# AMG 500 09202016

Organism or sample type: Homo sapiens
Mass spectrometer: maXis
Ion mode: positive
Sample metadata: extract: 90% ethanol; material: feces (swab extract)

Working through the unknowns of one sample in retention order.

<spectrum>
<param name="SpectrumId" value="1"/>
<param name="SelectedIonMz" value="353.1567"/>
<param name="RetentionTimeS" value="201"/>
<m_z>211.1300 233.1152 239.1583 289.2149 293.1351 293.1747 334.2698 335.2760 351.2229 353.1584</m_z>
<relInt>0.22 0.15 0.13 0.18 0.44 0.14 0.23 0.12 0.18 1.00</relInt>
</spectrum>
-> Losses from the precursor: C2H4O2 to 293.1351. No formula scored well. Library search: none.

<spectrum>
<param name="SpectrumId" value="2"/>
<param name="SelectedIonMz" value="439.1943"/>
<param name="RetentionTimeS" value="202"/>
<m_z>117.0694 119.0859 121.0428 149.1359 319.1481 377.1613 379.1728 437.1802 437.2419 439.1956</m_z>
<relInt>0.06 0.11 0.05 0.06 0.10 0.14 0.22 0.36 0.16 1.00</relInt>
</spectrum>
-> Low-mass fragments fit 117.0694 C9H9+. No formula scored well. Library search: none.

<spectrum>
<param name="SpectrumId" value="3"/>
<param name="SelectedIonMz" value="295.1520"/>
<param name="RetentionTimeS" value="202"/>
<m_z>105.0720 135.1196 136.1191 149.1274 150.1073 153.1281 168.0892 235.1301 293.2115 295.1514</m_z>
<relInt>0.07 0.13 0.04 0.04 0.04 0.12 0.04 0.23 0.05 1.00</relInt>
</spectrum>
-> Tentative composition C14H24NaO5+.

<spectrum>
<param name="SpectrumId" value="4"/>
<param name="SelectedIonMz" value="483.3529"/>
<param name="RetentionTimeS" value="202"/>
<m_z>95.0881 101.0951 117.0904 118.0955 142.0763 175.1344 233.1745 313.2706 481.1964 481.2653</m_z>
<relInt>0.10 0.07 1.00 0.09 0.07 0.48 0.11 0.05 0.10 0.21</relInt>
<ion>"" "C6H13O+" "C6H13O2+" "" "" "" "C12H25O4+" "" "" ""</ion>
</spectrum>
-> Likely PPG (8), CC(O)COC(C)COC(C)COC(C)COC(C)COC(C)COC(C)COC(C)CO (C24H50O9, [M+H]+).
Possible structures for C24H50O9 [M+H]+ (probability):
- PPG (8), CC(O)COC(C)COC(C)COC(C)COC(C)COC(C)COC(C)COC(C)CO (0.83)
- CC(O)COC(C)COC(C)COC(C)COCC(C)OCC(C)OCC(C)OCC(C)O (0.05)
- not listed (0.12)

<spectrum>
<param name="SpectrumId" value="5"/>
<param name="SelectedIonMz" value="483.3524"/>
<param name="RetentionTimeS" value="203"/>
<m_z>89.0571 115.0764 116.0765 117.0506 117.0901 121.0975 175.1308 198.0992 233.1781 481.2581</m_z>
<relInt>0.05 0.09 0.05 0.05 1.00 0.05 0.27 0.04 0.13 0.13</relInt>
<ion>"" "" "" "" "C6H13O2+" "" "" "" "" ""</ion>
</spectrum>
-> Likely PPG (8), CC(O)COC(C)COC(C)COC(C)COC(C)COC(C)COC(C)COC(C)CO (C24H50O9, [M+H]+).
Possible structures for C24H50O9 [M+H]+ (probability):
- PPG (8), CC(O)COC(C)COC(C)COC(C)COC(C)COC(C)COC(C)COC(C)CO (0.83)
- CC(O)COC(C)COC(C)COC(C)COCC(C)OCC(C)OCC(C)OCC(C)O (0.04)
- not listed (0.13)

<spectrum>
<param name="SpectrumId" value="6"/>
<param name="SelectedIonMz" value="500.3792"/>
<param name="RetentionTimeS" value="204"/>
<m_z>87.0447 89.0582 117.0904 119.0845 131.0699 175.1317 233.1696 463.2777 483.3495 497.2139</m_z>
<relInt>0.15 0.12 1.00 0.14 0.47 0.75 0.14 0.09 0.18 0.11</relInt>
<ion>"" "C4H9O2+" "C6H13O2+" "C9H11+" "C6H11O3+" "C9H19O3+" "" "" "C24H51O9+ (loss of NH3)" ""</ion>
</spectrum>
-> [M+NH4]+ of C24H50O9; best candidate, uncertain: PPG (8), CC(O)COC(C)COC(C)COC(C)COC(C)COC(C)COC(C)COC(C)CO. Class: Organooxygen compounds.
Possible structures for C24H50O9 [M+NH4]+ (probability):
- PPG (8), CC(O)COC(C)COC(C)COC(C)COC(C)COC(C)COC(C)COC(C)CO (0.52)
- not listed (0.48)

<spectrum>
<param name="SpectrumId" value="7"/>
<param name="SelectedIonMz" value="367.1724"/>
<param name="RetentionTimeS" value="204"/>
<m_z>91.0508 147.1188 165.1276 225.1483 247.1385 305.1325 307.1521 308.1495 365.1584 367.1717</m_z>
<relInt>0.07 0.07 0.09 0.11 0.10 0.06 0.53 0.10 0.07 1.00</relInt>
<ion>"" "" "" "C13H21O3+ (loss of C4H7NaO4)" "" "" "C17H23O5+ (loss of H5NaO2)" "" "" "C17H28NaO7+ precursor"</ion>
</spectrum>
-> Tentative composition C17H28NaO7+.

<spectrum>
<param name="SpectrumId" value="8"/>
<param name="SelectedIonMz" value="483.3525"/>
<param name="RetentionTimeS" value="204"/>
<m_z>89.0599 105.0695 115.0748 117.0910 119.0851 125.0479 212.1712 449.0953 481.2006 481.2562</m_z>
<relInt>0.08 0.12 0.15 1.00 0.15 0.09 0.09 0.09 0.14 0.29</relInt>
<ion>"C4H9O2+ from *COC(C)CO" "C8H9+" "C6H11O2+" "C6H13O2+" "C9H11+" "" "" "" "" ""</ion>
</spectrum>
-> Likely PPG (8), CC(O)COC(C)COC(C)COC(C)COC(C)COC(C)COC(C)COC(C)CO (C24H50O9, [M+H]+).
Possible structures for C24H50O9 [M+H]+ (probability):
- PPG (8), CC(O)COC(C)COC(C)COC(C)COC(C)COC(C)COC(C)COC(C)CO (0.79)
- CC(O)COC(C)COC(C)COC(C)COCC(C)OCC(C)OCC(C)OCC(C)O (0.04)
- not listed (0.17)

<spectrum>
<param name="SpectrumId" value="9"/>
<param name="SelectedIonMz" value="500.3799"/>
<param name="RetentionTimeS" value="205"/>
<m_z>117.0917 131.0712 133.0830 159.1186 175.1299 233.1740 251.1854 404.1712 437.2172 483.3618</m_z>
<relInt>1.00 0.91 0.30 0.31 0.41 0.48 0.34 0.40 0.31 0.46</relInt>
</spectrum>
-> Tentative composition C24H54NO9+.

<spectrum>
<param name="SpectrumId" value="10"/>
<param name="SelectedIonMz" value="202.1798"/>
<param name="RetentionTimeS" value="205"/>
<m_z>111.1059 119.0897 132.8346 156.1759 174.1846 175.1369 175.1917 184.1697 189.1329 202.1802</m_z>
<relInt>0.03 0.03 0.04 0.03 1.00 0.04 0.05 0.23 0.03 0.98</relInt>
<ion>"" "" "" "" "C10H24NO+ (loss of CO)" "" "" "" "" "C11H24NO2+ precursor"</ion>
</spectrum>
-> C11H24NO2+; most likely C11H23NO2 as [M+H]+. No structure assigned. A better scan would help confirm this.

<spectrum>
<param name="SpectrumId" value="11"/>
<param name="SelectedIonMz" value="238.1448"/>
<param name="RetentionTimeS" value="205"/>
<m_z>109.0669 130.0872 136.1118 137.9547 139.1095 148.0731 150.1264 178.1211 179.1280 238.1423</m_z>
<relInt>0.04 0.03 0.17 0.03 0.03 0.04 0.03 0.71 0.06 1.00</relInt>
<ion>"" "" "C9H14N+ (loss of C4H6O3)" "" "" "" "C10H16N+ (loss of C3H4O3)" "C11H16NO+ (loss of C2H4O2)" "" "C13H20NO3+ precursor"</ion>
</spectrum>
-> C13H20NO3+; most likely C13H19NO3 as [M+H]+. No structure assigned. A better scan would help confirm this.

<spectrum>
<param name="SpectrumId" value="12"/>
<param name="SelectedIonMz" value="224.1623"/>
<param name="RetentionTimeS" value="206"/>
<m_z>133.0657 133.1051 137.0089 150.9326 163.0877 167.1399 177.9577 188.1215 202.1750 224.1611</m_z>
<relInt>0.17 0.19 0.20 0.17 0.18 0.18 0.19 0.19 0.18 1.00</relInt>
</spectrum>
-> The ion is C11H23NNaO2+. Another ion of the same compound would help confirm this.

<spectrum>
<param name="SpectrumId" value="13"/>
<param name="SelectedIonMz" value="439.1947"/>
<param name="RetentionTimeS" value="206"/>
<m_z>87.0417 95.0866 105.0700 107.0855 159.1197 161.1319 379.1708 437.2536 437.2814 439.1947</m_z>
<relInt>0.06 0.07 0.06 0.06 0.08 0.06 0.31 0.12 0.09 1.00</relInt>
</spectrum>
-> Losses from the precursor: C2H4O2 to 379.1708. Low-mass fragments fit 161.1319 C12H17+, 107.0855 C8H11+, 105.0700 C8H9+. No formula scored well. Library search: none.

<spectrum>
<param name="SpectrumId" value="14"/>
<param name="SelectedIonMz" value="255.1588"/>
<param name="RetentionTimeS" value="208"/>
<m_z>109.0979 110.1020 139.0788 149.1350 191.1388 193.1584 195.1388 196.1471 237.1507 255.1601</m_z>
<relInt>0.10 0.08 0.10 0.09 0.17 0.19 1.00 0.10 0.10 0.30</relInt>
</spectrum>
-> Tentative composition C14H23O4+.

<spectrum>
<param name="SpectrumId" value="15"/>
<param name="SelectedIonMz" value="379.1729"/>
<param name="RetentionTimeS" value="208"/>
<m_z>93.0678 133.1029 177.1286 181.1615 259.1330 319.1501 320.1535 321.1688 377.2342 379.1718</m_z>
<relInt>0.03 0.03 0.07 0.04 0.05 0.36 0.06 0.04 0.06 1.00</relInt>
<ion>"" "" "" "" "" "C16H24NaO5+ (loss of C2H4O2)" "" "C18H25O5+ (loss of H3NaO2)" "" "C18H28NaO7+ precursor"</ion>
</spectrum>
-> Tentative composition C18H28NaO7+.

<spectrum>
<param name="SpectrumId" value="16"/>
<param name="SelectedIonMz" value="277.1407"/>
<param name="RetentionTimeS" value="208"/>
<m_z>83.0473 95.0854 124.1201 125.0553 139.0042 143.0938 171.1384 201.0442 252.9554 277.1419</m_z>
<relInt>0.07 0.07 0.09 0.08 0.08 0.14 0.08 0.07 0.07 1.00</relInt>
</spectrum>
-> Low-mass fragments fit 95.0854 C7H11+. No formula scored well. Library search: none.

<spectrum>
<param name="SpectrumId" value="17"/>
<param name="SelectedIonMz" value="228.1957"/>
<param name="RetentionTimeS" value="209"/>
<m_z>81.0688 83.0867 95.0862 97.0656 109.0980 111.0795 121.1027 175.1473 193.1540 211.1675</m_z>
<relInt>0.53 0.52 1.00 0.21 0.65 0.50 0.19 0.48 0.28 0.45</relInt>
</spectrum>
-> Losses from the precursor: NH3 to 211.1675. Low-mass fragments fit 81.0688 C6H9+. No formula scored well. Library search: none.

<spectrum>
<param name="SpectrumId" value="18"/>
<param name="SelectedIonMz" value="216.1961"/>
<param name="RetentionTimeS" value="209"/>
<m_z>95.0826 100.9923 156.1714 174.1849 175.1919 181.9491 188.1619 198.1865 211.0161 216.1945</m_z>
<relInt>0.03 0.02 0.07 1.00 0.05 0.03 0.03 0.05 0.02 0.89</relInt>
<ion>"" "" "" "C10H24NO+ (loss of C2H2O)" "" "" "" "" "" "C12H26NO2+ precursor"</ion>
</spectrum>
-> C12H26NO2+; most likely C12H25NO2 as [M+H]+. No structure assigned. A better scan would help confirm this.
Possible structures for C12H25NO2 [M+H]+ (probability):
- CC(=O)NCCCCCCCCCCO (in silico) (0.13)
- CCCCCCCCN(CCO)C(C)=O (in silico) (0.04)
- not listed (0.83)

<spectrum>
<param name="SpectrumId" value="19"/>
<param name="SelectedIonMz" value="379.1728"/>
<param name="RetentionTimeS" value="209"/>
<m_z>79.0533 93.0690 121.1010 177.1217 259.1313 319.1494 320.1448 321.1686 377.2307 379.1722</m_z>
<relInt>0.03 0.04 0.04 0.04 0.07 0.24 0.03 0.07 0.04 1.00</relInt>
<ion>"C6H7+" "C7H9+" "C9H13+" "" "C16H19O3+ (loss of C2H9NaO4)" "C16H24NaO5+ (loss of C2H4O2)" "" "C18H25O5+ (loss of H3NaO2)" "" "C18H28NaO7+ precursor"</ion>
</spectrum>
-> Tentative composition C18H28NaO7+.

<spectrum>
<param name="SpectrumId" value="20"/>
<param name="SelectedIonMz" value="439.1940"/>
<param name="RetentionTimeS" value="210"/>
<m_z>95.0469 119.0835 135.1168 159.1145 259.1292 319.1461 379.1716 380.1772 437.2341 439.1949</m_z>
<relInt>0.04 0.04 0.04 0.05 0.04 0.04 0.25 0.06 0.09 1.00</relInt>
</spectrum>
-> Losses from the precursor: C2H4O2 to 379.1716, C6H12O6 to 259.1292. Low-mass fragments fit 135.1168 C10H15+. No formula scored well. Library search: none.

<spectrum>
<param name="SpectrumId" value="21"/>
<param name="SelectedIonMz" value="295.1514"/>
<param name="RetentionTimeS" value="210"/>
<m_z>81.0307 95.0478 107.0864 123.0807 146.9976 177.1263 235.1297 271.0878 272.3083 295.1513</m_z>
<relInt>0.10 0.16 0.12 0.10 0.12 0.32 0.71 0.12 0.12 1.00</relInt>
<ion>"C3H6NaO+" "C6H7O+" "" "C8H11O+ (loss of C6H13NaO4)" "" "C12H17O+ (loss of C2H7NaO4)" "C12H20NaO3+ (loss of C2H4O2)" "" "" "C14H24NaO5+ precursor"</ion>
</spectrum>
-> Tentative composition C14H24NaO5+.

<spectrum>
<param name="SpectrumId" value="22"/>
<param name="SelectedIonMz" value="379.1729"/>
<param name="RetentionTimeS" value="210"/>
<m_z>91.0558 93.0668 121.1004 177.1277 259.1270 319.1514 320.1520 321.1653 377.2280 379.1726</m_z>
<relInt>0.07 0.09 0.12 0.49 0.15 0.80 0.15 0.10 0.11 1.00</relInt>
<ion>"" "" "C9H13+" "" "" "" "" "C16H26NaO5+ (loss of C2H2O2)" "" "C18H28NaO7+ precursor"</ion>
</spectrum>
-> Tentative composition C18H28NaO7+.

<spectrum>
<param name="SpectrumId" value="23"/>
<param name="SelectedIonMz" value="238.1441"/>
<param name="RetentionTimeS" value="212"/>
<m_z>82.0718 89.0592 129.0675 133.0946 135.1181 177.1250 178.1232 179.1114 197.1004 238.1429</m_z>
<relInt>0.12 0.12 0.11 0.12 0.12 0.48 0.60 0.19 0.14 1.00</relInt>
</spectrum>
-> The ion is C13H20NO3+. A better scan would help confirm this.

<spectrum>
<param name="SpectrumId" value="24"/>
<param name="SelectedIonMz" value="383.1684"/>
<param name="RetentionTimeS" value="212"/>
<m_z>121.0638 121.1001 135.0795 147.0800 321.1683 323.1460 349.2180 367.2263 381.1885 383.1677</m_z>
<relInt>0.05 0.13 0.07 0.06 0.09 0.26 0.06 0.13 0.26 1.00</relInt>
<ion>"C8H9O+" "C9H13+" "C9H11O+" "C10H11O+" "" "" "" "" "" "C17H28NaO8+ precursor"</ion>
</spectrum>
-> C17H28NaO8+; most likely C17H28O8 as [M+Na]+. No structure assigned.
Possible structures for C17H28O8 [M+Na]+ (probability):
- 4,6,8-triacetyloxynonan-2-yl acetate, CC(=O)OC(C)CC(CC(CC(C)OC(C)=O)OC(C)=O)OC(C)=O (0.19)
- [5-acetyloxy-3,3-bis(2-acetyloxyethyl)pentyl] acetate, CC(=O)OCCC(CCOC(C)=O)(CCOC(C)=O)CCOC(C)=O (0.07)
- not listed (0.74)

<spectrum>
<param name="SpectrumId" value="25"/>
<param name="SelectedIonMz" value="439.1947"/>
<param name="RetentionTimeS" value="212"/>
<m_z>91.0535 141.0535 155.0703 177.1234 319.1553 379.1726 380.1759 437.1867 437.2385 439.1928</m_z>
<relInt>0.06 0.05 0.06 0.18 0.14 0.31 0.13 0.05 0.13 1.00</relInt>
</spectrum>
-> Tentative composition C20H32NaO9+. A better scan would help confirm this.

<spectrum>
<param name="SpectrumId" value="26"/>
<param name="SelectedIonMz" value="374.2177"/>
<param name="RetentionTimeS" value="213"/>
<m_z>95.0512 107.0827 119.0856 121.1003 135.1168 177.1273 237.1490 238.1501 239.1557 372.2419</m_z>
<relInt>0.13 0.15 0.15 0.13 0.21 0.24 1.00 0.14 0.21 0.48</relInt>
<ion>"" "" "C9H11+" "C9H13+" "C10H15+" "C12H17O+ (loss of C6H15NO6)" "C17H19N+•" "" "" ""</ion>
</spectrum>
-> Tentative composition C18H32NO7+. A better scan would help confirm this.

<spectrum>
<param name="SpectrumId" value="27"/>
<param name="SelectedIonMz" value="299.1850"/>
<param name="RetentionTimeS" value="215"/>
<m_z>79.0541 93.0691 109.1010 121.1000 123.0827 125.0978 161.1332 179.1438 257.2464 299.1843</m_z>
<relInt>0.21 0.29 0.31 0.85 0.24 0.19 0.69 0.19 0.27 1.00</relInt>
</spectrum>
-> Tentative composition C16H27O5+.

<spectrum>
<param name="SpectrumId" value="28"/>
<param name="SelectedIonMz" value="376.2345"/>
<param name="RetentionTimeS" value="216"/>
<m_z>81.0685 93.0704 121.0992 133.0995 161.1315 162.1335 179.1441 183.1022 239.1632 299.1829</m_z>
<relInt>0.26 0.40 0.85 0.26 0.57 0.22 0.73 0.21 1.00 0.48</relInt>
<ion>"C6H9+" "C7H9+" "" "C10H13+" "C12H17+" "" "" "" "C14H23O3+ (loss of C4H11NO4)" "C16H27O5+ (loss of C2H7NO2)"</ion>
</spectrum>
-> C18H34NO7+; most likely C18H30O7 as [M+NH4]+. No structure assigned. A better scan would help confirm this.

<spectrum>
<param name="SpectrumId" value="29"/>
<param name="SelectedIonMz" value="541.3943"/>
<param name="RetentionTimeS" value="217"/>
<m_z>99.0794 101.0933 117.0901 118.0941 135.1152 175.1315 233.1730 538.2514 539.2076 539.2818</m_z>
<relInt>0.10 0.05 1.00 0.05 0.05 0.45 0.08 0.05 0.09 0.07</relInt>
<ion>"C6H11O+" "" "C6H13O2+" "" "C10H15+" "C9H19O3+" "C12H25O4+" "" "" ""</ion>
</spectrum>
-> Likely PPG (9), CC(O)COC(C)COC(C)COC(C)COC(C)COC(C)COC(C)COC(C)COC(C)CO (C27H56O10, [M+H]+).
Possible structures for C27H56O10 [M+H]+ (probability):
- PPG (9), CC(O)COC(C)COC(C)COC(C)COC(C)COC(C)COC(C)COC(C)COC(C)CO (0.83)
- not listed (0.17)

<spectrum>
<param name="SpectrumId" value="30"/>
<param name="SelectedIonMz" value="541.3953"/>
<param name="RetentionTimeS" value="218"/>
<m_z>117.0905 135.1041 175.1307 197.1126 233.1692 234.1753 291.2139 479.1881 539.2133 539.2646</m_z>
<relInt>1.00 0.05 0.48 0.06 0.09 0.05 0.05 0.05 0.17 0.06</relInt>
<ion>"C6H13O2+" "" "" "" "" "" "C15H31O5+" "" "" ""</ion>
</spectrum>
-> Likely PPG (9), CC(O)COC(C)COC(C)COC(C)COC(C)COC(C)COC(C)COC(C)COC(C)CO (C27H56O10, [M+H]+).
Possible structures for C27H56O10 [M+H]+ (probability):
- PPG (9), CC(O)COC(C)COC(C)COC(C)COC(C)COC(C)COC(C)COC(C)COC(C)CO (0.83)
- not listed (0.17)

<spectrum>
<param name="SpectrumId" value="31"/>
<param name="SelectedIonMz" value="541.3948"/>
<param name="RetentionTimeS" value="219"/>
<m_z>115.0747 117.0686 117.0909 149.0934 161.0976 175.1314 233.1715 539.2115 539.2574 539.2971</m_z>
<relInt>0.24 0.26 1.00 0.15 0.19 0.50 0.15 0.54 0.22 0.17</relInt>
<ion>"C6H11O2+" "C9H9+" "C6H13O2+" "" "" "C9H19O3+" "" "" "" ""</ion>
</spectrum>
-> Likely PPG (9), CC(O)COC(C)COC(C)COC(C)COC(C)COC(C)COC(C)COC(C)COC(C)CO (C27H56O10, [M+H]+).
Possible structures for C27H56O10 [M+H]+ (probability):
- PPG (9), CC(O)COC(C)COC(C)COC(C)COC(C)COC(C)COC(C)COC(C)COC(C)CO (0.83)
- not listed (0.17)

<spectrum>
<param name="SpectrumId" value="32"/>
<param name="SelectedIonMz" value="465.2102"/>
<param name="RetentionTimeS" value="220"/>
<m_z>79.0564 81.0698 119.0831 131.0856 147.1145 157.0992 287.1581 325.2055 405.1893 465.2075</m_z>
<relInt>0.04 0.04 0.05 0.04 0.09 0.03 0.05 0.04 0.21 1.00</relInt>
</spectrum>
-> Tentative composition C22H34NaO9+.

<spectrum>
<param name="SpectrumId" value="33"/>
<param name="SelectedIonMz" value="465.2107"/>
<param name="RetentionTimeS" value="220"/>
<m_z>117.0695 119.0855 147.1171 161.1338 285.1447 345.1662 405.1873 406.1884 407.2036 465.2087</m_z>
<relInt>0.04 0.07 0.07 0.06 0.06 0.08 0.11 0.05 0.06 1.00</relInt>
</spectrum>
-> The ion is C22H34NaO9+. A better scan would help confirm this.

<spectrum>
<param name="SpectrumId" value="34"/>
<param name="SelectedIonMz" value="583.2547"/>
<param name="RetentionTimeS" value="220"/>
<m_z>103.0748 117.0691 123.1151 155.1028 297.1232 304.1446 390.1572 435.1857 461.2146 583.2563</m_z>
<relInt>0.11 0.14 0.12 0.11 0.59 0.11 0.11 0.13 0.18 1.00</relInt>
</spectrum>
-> Low-mass fragments fit 117.0691 C9H9+, 103.0748 C5H11O2+. No formula scored well. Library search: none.
